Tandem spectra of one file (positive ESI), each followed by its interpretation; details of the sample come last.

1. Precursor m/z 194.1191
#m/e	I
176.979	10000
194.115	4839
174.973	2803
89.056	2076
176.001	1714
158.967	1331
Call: Best ion formula, uncertain: C11H16NO2+. This scan alone may not settle the call. Much of the strong signal is not assigned to this ion. Eluted at 289 s.

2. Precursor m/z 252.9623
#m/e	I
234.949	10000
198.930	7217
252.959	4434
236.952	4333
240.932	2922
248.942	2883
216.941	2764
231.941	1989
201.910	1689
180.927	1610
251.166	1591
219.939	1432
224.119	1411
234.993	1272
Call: Reads as inorganic or metal-containing ion. This scan alone may not settle the call. Confidence 0.78. Eluted at 265 s.

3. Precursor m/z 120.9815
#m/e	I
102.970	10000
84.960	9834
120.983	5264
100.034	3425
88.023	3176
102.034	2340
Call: Reads as inorganic or metal-containing ion. This scan alone may not settle the call. Confidence 0.69. Eluted at 328 s.

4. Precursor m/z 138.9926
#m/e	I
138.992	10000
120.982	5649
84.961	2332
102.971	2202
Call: Reads as calcium adduct ion (CaCH7O5+). Confidence 0.79. Eluted at 329 s.

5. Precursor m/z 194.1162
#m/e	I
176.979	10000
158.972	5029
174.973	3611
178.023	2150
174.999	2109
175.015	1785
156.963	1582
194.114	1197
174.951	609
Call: Best ion formula, uncertain: C11H16NO2+. This scan alone may not settle the call. Much of the strong signal is not assigned to this ion. Eluted at 260 s.

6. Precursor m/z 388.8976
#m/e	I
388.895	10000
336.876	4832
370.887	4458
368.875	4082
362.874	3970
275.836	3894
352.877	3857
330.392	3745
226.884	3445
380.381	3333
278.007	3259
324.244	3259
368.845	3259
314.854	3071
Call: Precursor loses H2O to 370.887, 2 H2O to 352.877. Formula: undetermined. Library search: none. Eluted at 307 s.

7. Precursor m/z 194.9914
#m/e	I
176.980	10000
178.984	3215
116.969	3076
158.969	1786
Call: Reads as inorganic or metal-containing ion. This scan alone may not settle the call. Confidence 0.78. Eluted at 307 s.

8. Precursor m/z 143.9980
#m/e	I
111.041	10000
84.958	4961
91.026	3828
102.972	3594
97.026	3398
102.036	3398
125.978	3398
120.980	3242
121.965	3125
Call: Reads as inorganic or metal-containing ion. This scan alone may not settle the call. Confidence 0.52. Eluted at 362 s.

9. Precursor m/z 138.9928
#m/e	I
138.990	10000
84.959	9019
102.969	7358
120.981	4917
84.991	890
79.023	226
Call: Reads as calcium adduct ion (CaCH7O5+). Confidence 0.79. Eluted at 258 s.

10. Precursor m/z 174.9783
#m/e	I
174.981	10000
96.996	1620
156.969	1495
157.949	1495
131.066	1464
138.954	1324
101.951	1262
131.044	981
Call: Reads as inorganic or metal-containing ion. This scan alone may not settle the call. Confidence 0.71. Eluted at 272 s.

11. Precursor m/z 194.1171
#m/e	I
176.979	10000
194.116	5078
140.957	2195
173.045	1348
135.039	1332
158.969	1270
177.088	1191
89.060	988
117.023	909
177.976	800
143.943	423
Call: Best ion formula, uncertain: C11H16NO2+. This scan alone may not settle the call. Much of the strong signal is not assigned to this ion. Eluted at 284 s.

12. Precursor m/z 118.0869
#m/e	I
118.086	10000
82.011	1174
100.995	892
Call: Best ion formula, uncertain: C5H12NO2+. Eluted at 314 s.

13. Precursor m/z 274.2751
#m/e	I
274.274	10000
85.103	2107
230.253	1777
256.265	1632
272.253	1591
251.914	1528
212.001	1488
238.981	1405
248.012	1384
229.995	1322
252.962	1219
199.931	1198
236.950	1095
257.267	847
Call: Precursor loses H2O to 256.265. Assigned ions: 256.265 C16H34NO+, 85.103 C6H13+. Best ion formula, uncertain: C16H36NO2+. Eluted at 283 s.

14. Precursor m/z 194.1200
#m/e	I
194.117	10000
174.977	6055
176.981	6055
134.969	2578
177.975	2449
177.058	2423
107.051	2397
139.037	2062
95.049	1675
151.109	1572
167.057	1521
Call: Best ion formula, uncertain: C11H16NO2+. This scan alone may not settle the call. Much of the strong signal is not assigned to this ion. Eluted at 314 s.

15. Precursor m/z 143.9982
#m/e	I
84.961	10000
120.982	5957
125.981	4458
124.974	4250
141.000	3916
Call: Reads as inorganic or metal-containing ion. This scan alone may not settle the call. Confidence 0.72. Eluted at 272 s.

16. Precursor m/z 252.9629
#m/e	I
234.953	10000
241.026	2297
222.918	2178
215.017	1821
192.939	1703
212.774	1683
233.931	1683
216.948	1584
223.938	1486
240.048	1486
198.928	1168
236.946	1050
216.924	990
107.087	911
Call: Reads as inorganic or metal-containing ion. This scan alone may not settle the call. Confidence 0.78. Eluted at 296 s.

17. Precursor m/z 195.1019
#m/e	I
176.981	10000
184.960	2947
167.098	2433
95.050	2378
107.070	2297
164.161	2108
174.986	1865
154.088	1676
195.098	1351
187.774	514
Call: The ion is C11H15O3+. This scan alone may not settle the call. Eluted at 313 s.

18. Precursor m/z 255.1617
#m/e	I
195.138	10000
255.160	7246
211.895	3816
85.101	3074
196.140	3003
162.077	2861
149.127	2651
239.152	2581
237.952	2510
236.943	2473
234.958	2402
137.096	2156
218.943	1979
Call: Precursor loses C2H4O2 to 195.138. The ion is C14H23O4+. This scan alone may not settle the call. Eluted at 269 s.

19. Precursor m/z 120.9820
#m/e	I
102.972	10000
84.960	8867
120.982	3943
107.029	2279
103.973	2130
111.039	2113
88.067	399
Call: Reads as inorganic or metal-containing ion. This scan alone may not settle the call. Confidence 0.75. Eluted at 291 s.

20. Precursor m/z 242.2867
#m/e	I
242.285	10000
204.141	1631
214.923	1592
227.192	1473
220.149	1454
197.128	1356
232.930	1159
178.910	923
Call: Best ion formula, uncertain: C16H36N+. This scan alone may not settle the call. Eluted at 357 s.

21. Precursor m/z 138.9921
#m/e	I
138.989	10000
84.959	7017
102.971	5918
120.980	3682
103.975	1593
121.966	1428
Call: Reads as calcium adduct ion (CaCH7O5+). Confidence 0.79. Eluted at 296 s.

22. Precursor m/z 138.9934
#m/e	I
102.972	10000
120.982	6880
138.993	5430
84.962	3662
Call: Reads as calcium adduct ion (CaCH7O5+). Confidence 0.79. Eluted at 363 s.

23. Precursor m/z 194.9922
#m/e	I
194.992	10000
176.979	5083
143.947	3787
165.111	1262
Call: C6H4NaO6+; most likely C6H4O6 as [M+Na]+. No structure assigned. This scan alone may not settle the call. Confidence 0.73. Eluted at 337 s.
Possible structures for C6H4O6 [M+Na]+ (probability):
Tetrahydroxyquinone, O=C1C(O)=C(O)C(=O)C(O)=C1O, p=9%
3-hydroxyfuran-2,4-dicarboxylic acid, O=C(O)c1coc(C(=O)O)c1O (in silico), p=7%
none of these, p=84%

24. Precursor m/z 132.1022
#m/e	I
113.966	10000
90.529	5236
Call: The ion is C6H14NO2+. This scan alone may not settle the call. Eluted at 310 s.

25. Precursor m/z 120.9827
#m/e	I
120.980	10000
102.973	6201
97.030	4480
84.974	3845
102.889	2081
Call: Reads as inorganic or metal-containing ion. Confidence 0.80. Eluted at 371 s.

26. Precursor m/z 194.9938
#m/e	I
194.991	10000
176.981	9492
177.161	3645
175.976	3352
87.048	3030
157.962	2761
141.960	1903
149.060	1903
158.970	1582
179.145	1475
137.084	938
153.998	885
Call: Reads as inorganic or metal-containing ion. This scan alone may not settle the call. Confidence 0.75. Eluted at 310 s.

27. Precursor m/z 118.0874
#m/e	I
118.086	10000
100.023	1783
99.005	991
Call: Best ion formula, uncertain: C5H12NO2+. This scan alone may not settle the call. Eluted at 308 s.

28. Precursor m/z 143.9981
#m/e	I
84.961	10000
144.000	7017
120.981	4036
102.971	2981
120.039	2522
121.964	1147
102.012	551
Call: Reads as inorganic or metal-containing ion. Confidence 0.80. Eluted at 321 s.

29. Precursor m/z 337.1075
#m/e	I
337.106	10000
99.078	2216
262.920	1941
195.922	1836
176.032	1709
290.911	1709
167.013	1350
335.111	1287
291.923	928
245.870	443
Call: Best ion formula, uncertain: C18H18NaO5+. Another ion of the same compound would help confirm this. Eluted at 313 s.

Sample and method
Instrument: maXis
Method: C18 reverse phase, ESI positive, maXis
Run type: blank
Study: Shiseido skin samples
Keywords: skin, beauty products
MassIVE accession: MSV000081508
